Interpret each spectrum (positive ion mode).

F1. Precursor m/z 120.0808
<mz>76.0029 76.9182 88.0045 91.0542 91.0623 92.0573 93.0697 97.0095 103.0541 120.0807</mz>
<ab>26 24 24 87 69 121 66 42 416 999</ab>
<label>"" "" "" "C7H7+ (CH3N lost)" "" "" "C7H9+ (HCN lost)" "" "C8H7+ (NH3 lost)" "C8H10N+ precursor"</label>
Identity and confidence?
Composition C8H10N+; not identified further. This scan alone may not settle the call. tR 4.2 min.

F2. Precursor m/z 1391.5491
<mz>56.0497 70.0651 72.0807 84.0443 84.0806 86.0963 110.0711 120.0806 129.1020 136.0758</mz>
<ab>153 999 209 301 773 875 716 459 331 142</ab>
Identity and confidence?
Low-mass fragments fit 136.0758 C8H10NO+, 129.1020 C6H13N2O+, 120.0806 C8H10N+, 110.0711 C5H8N3+, 86.0963 C5H12N+, 84.0806 C5H10N+, 84.0443 C4H6NO+, 72.0807 C4H10N+, 70.0651 C4H8N+, 56.0497 C3H6N+. Formula: undetermined. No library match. tR 4.6 min.

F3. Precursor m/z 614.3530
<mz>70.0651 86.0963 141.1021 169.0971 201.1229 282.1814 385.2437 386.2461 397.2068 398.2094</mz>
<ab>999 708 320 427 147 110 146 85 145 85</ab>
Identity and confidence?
Low-mass fragments fit 169.0971 C8H13N2O2+, 141.1021 C7H13N2O+, 86.0963 C5H12N+, 70.0651 C4H8N+. Formula: undetermined. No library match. tR 4.6 min.

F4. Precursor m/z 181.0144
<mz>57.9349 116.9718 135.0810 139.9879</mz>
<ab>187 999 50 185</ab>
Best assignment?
Likely inorganic or metal-containing ion. tR 4.3 min.

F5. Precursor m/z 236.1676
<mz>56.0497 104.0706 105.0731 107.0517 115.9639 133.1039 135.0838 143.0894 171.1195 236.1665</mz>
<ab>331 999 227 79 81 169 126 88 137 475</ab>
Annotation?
Ranked ion formulas (unconfirmed): C11H26NO2S+ (score 0.85, explains 72%). If right, neutral C11H25NO2S, [M+H]+. Assuming C11H26NO2S+: assigned ions: 171.1195 C10H19S+, 143.0894 C8H15S+, 135.0838 C6H15OS+, 133.1039 C7H17S+, 107.0517 C4H11OS+, 104.0706 C4H10NO2+, 56.0497 C3H6N+. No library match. tR 4.4 min.

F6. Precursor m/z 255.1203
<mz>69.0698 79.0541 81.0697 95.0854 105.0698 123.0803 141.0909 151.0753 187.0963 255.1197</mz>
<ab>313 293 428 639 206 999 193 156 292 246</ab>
<label>"C5H9+ (C6H11NaO5 lost)" "C6H7+ (C5H13NaO5 lost)" "C6H9+ (C5H11NaO5 lost)" "C7H11+ (C4H9NaO5 lost)" "C8H9+ (C3H11NaO5 lost)" "C8H11O+ (C3H9NaO4 lost)" "C8H13O2+ (C3H7NaO3 lost)" "C9H11O2+ (C2H9NaO3 lost)" "C9H15O4+ (C2H5NaO lost)" "C11H20NaO5+ precursor"</label>
What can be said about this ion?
Tentatively 8-(3-hydroxypropoxy)-8-oxooctanoic acid, O=C(O)CCCCCCC(=O)OCCCO or a related isomer (C11H20O5, [M+Na]+). Another ion of the same compound would help confirm this. tR 4.6 min.

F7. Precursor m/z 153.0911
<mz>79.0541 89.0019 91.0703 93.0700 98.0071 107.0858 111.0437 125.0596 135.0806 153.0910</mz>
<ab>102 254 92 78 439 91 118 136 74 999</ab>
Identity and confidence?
Composition C9H13O2+; not identified further. tR 4.5 min.

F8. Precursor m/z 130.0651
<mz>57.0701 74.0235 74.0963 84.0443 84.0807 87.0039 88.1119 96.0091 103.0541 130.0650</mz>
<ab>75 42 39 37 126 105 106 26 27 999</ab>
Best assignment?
Composition C9H8N+; not identified further. This scan alone may not settle the call. tR 4.2 min.

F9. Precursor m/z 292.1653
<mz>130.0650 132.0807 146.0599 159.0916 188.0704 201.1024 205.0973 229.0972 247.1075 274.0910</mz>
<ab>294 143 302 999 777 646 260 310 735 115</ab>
<label>"C9H8N+ (C6H14N2O3 lost)" "C9H10N+ (C6H12N2O3 lost)" "C9H8NO+ (C6H14N2O2 lost)" "C10H11N2+ (C5H11NO3 lost)" "C11H10NO2+ (C4H12N2O lost)" "C12H13N2O+ (C3H9NO2 lost)" "C11H13N2O2+ (C4H9NO lost)" "C13H13N2O2+ (C2H9NO lost)" "C13H15N2O3+ (C2H7N lost)" ""</label>
What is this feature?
C15H22N3O3+; most likely C15H18N2O3 as [M+NH4]+. No structure assigned. Class: Carboxylic acids and derivatives. tR 4.3 min.
Ranked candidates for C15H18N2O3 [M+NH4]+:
3-(1H-indol-3-yl)-2-(2-methylpropanamido)propanoic acid, CC(C)C(=O)NC(Cc1c[nH]c2ccccc12)C(=O)O: 0.13
ethyl (2S)-2-acetamido-3-(1H-indol-3-yl)propanoate, CCOC(=O)C(Cc1c[nH]c2ccccc12)NC(C)=O: 0.07
C4:0 N-Acyl Tryptophan, CCCC(=O)NC(Cc1c[nH]c2ccccc12)C(=O)O (in silico): 0.06
not listed: 0.74

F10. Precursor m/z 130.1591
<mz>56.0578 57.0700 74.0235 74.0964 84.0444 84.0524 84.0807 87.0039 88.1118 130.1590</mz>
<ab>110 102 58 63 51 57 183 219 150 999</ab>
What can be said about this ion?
Composition C8H20N+; not identified further. tR 4.6 min.

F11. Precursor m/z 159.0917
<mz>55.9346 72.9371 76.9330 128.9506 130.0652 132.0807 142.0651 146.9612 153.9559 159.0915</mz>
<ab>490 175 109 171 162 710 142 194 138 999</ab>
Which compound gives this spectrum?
Ion formula probably C10H11N2+. tR 4.3 min.

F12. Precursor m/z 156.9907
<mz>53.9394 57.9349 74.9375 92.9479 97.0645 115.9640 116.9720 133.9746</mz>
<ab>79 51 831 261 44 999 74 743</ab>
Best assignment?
Likely inorganic or metal-containing ion. tR 4.5 min.

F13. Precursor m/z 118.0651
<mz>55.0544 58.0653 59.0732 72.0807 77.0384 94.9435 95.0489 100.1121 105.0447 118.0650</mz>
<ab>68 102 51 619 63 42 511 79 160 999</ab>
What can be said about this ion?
Composition C8H8N+; not identified further. tR 4.6 min.

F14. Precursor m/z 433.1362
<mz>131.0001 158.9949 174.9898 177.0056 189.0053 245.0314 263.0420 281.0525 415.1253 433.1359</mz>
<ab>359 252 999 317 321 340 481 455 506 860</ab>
<label>"" "" "" "" "" "" "C13H8N2NaO3+ (C9H14O3 lost)" "C13H10N2NaO4+ (C9H12O2 lost)" "C22H20N2NaO5+ (H2O lost)" "C22H22N2NaO6+ precursor"</label>
Annotation?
Ion formula probably C22H22N2NaO6+. Another ion of the same compound would help confirm this. tR 4.5 min.

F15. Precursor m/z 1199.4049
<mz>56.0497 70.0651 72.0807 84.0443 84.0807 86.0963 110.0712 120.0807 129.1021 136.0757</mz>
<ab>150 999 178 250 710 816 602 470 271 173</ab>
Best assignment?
Low-mass fragments fit 136.0757 C8H10NO+, 129.1021 C6H13N2O+, 120.0807 C8H10N+, 110.0712 C5H8N3+, 86.0963 C5H12N+, 84.0807 C5H10N+, 84.0443 C4H6NO+, 72.0807 C4H10N+, 70.0651 C4H8N+, 56.0497 C3H6N+. Formula: undetermined. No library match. tR 4.6 min.

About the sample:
Sample origin: Mus musculus
Acquired on: Q Exactive
Extract: 70% methanol
Material: blood serum
Data set: BAAT knockout mouse metabolome
